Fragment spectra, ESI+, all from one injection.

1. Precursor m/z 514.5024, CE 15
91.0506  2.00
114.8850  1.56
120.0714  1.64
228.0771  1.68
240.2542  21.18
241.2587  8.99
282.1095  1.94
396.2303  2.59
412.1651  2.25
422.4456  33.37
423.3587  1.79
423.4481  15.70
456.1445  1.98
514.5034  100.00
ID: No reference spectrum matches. No formula scored well. Eluted at 0.1 min.

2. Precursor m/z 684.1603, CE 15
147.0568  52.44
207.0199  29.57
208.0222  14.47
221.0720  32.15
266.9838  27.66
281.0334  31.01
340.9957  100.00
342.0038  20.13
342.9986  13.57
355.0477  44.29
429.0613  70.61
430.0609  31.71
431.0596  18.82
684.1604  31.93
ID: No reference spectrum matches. Candidate ion formulas, none certain: C36H31NO11P+ (97% of fragment height). Eluted at 0.9 min.

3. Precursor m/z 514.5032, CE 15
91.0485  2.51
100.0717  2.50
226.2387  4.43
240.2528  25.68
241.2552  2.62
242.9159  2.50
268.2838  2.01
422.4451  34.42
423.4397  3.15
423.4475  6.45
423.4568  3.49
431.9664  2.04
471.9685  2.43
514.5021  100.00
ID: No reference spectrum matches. No formula scored well. Eluted at 1.2 min.

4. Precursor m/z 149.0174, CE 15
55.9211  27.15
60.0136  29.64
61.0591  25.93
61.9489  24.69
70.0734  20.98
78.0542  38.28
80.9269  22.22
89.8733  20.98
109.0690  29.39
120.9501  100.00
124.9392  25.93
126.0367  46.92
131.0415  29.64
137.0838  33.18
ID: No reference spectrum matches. No formula scored well. Eluted at 1.4 min.

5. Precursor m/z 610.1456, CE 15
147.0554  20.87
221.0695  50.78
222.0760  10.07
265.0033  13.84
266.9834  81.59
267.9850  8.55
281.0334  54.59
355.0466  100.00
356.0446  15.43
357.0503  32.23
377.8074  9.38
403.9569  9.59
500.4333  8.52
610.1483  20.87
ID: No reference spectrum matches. Candidate ion formulas, none certain: C30H29NO11P+ (87% of fragment height). Eluted at 1.5 min.

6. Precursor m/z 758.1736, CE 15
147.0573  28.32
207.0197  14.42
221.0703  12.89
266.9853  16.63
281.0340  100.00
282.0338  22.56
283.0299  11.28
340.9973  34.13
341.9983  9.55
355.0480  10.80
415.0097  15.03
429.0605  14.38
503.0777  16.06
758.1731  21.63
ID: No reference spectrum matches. Candidate ion formulas, none certain: C42H33NO11P+ (94% of fragment height). Eluted at 2.0 min.

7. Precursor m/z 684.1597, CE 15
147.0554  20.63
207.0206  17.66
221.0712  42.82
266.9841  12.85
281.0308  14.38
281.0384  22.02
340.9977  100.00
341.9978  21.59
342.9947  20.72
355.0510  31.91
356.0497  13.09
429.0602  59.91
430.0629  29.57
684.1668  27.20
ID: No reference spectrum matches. Candidate ion formulas, none certain: C36H31NO11P+ (97% of fragment height). Eluted at 2.0 min.

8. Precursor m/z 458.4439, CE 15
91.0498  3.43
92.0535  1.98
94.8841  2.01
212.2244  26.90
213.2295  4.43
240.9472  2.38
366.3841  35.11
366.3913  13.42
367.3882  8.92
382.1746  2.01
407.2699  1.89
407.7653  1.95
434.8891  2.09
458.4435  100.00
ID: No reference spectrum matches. Candidate ion formulas, none certain: C30H56N3+ (55% of fragment height). Eluted at 2.2 min.

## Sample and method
Mass spectrometer: Waters SYNAPT G2-S
